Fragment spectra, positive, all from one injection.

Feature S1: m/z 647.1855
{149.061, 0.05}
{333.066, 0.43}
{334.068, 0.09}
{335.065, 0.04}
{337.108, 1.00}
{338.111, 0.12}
Candidate ion formulas, none certain: C27H35O18+, score 0.27. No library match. RT = 234 s

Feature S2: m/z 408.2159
{86.097, 0.04} <C5H12N+>
{105.034, 0.08} <C7H5O+>
{120.082, 0.04} <C8H10N+>
{124.077, 0.04} <C7H10NO+>
{128.109, 0.27} <C7H14NO+>
{129.110, 0.04}
{149.059, 0.13} <C9H9O2+>
{150.064, 0.04}
{152.072, 1.00} <C8H10NO2+>
{153.076, 0.09}
{166.086, 0.06} <C9H12NO2+>
{194.110, 0.04}
{215.025, 0.08}
{225.145, 0.06}
{237.158, 0.23}
{238.169, 0.05}
{265.155, 0.13}
{406.217, 0.05}
Best ion formula, uncertain: C22H34NO4S+. This scan alone may not settle the call. Confidence 0.59. RT = 218 s

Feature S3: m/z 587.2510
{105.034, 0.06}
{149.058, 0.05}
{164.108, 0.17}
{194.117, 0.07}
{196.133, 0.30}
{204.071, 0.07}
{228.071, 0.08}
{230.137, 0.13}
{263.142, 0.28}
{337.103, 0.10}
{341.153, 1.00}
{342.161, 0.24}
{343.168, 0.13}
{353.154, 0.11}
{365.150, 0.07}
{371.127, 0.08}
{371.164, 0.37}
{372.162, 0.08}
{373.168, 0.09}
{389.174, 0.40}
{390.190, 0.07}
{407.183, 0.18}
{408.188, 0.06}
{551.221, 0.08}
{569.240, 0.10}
Mass differences fit H2O to 569.240, C6H12O6 to 407.183, C12H20O10 to 263.142. No confident formula. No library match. RT = 98 s

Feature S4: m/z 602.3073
{70.067, 0.03}
{86.098, 0.04} <C5H12N+>
{116.072, 0.06} <C5H10NO2+>
{149.058, 0.03}
{196.136, 0.06}
{213.124, 0.03}
{215.023, 0.02}
{217.120, 1.00} <C9H17N2O4+>
{218.124, 0.10}
{227.103, 0.08} <C10H15N2O4+>
{229.083, 0.06} <C9H13N2O5+>
{245.114, 0.36} <C10H17N2O5+>
{246.118, 0.04}
{255.094, 0.03}
{261.111, 0.05}
{273.111, 0.67}
{274.114, 0.08}
{279.171, 0.03}
{330.213, 0.04}
{337.101, 0.02}
{357.185, 0.16} <C13H29N2O9+>
{358.194, 0.05} <C11H28N5O8+>
{359.200, 0.02}
{365.137, 0.16} <C17H21N2O7+>
{386.195, 0.07} <C17H28N3O7+>
{387.195, 0.06} <C14H31N2O10+>
{405.206, 0.08}
{407.057, 0.06}
Ion C26H44N5O11+, likely [M+H]+ of C26H43N5O11; structure open. This scan alone may not settle the call. Confidence 0.85. RT = 179 s

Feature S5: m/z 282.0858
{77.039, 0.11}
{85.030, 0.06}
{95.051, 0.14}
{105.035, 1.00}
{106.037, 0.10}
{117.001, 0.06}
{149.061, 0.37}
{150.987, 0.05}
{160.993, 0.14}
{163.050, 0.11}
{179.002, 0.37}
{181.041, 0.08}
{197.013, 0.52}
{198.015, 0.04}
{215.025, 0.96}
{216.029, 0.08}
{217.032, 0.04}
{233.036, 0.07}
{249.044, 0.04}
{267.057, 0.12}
Small ions: 95.051 C6H7O+, 85.030 C4H5O2+. No confident formula. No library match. RT = 223 s

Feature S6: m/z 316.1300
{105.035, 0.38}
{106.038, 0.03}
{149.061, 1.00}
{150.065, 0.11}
Candidate ion formulas, none certain: C16H18N3O4+, score 0.59. If right, neutral C16H17N3O4, [M+H]+. Under C16H18N3O4+: assigned ions: 149.061 C9H9O2+, 105.035 C7H5O+. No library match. RT = 236 s

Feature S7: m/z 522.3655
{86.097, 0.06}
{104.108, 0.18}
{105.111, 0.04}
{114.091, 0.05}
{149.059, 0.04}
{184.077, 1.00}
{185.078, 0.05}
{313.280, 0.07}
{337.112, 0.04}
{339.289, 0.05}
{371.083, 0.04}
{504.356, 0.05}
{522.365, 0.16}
Small ions: 104.108 C5H14NO+, 86.097 C5H12N+. Often a marker: 104.108 (choline); isomers are possible. No confident formula. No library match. RT = 402 s

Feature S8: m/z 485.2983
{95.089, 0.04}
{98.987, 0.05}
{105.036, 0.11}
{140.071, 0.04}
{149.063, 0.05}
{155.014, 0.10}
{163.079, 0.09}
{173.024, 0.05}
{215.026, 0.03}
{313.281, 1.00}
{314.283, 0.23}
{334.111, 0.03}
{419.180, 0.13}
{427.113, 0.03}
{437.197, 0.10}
Best ion formula, uncertain: C24H47NaO6P+. This ion alone may not settle the call. Much of the strong signal is not assigned to this ion. RT = 404 s

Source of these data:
Species: Homo sapiens
Acquired on: maXis
Preparation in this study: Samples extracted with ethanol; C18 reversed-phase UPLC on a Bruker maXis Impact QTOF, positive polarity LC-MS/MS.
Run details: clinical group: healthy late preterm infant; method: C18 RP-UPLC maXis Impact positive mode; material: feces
